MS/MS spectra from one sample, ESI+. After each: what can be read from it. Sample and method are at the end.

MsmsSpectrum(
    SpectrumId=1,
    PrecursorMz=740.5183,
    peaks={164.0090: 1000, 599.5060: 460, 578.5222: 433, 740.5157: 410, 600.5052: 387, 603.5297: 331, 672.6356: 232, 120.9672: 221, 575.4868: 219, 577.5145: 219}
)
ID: Best ion formula, uncertain: C39H76NNaO8P+. A better scan would help confirm this. RT 13.1 min.
Peak assignments: 120.9672 = C2H2O4P+; 164.0090 = C2H8NNaO4P+; 600.5052 = C33H72NNaO4P+; 603.5297 = C37H72NaO4+; 740.5157 = C39H76NNaO8P+ (precursor)

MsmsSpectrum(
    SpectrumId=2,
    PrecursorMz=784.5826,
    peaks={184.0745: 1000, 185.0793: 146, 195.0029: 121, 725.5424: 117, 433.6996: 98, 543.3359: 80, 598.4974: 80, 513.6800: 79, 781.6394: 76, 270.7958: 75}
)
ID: Likely formula C44H82NO8P ([M+H]+, ion C44H83NO8P+). Class: Glycerophospholipids. RT 7.9 min.
Peak assignments: 598.4974 = C35H69NO4P+; 725.5424 = C42H78O7P+ loss of C2H5NO

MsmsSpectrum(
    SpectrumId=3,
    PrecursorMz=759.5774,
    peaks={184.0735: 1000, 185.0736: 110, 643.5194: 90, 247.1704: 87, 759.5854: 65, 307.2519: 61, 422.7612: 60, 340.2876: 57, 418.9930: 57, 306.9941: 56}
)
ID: No confident match or formula. RT 11.3 min.

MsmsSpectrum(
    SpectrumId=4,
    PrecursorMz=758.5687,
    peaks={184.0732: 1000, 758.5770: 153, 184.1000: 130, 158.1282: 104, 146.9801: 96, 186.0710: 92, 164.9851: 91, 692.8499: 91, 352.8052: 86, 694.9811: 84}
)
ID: Probably PC 34:2, C42H80NO8P, as [M+H]+. RT 13.1 min.

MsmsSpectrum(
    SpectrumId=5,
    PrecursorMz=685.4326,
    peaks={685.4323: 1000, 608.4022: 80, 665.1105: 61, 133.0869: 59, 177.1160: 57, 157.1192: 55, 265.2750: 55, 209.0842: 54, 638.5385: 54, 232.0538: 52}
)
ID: Best ion formula, uncertain: C42H63NaO4P+. This ion alone may not settle the call. RT 12.9 min.

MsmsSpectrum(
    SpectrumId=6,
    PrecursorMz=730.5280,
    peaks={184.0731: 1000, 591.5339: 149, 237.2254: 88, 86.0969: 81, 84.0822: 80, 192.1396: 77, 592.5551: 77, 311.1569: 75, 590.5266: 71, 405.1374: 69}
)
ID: Fragments with one fitting formula: 86.0969 C5H12N+, 84.0822 C5H10N+. RT 8.5 min.

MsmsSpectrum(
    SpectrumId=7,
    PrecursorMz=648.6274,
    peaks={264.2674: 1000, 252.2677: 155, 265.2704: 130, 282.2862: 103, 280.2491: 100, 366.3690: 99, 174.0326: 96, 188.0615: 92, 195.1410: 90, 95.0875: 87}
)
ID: Probably Cer 42:2;O2, C42H81NO3, as [M+H]+. RT 9.5 min.
Peak assignments: 252.2677 = C17H34N+; 264.2674 = C18H34N+

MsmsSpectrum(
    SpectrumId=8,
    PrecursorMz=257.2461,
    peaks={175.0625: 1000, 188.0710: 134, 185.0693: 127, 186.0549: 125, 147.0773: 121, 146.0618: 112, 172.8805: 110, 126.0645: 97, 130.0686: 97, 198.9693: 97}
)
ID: Likely formula C16H32O2 ([M+H]+, ion C16H33O2+). Some main peaks are unassigned, so the spectrum may be mixed. RT 7.4 min.

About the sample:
MS platform: maXis
Study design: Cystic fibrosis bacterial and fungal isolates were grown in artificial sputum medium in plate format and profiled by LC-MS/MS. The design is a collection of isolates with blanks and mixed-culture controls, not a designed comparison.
Run type: blank
Data set: CF Strains ASM Media
MassIVE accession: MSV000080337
